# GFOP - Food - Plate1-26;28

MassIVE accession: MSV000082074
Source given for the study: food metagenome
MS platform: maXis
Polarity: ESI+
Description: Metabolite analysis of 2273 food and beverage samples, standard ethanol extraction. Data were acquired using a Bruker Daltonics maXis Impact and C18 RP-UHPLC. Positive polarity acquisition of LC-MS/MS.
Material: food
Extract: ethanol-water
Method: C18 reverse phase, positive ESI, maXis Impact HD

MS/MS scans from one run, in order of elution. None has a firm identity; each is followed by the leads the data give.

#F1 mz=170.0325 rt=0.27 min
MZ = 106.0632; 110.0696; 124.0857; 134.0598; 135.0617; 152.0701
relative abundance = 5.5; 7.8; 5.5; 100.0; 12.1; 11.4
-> Ion formula probably C4H9KN3O2+. Another ion of the same compound would help confirm this. Some main peaks are unassigned, so the spectrum may be mixed.

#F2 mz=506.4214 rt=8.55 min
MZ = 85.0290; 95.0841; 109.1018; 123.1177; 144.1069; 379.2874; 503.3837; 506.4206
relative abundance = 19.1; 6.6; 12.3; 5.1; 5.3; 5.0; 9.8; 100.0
assignment = C4H5O2+; -; C8H13+; C9H15+; -; -; -; precursor
-> A weak lead: CAR 24:3, C31H56NO4, [M]+. Confidence 0.67.

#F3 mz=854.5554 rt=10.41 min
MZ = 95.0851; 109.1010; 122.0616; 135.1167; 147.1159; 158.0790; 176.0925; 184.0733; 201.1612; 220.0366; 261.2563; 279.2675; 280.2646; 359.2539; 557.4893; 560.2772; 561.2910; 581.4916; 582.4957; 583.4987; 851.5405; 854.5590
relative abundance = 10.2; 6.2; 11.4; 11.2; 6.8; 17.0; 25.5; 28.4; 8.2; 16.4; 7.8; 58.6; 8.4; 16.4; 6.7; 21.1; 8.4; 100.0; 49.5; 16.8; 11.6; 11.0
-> Fragments with one fitting formula: 135.1167 C10H15+, 109.1010 C8H13+, 95.0851 C7H11+.

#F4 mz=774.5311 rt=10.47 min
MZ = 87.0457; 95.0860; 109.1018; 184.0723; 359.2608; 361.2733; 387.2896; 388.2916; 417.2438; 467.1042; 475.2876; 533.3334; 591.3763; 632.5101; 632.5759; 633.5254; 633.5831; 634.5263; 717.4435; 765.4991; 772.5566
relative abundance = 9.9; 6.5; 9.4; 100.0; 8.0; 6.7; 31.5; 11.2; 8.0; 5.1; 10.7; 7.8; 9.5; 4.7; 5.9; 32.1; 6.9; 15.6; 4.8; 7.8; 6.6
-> Fragments with one fitting formula: 109.1018 C8H13+, 95.0860 C7H11+.
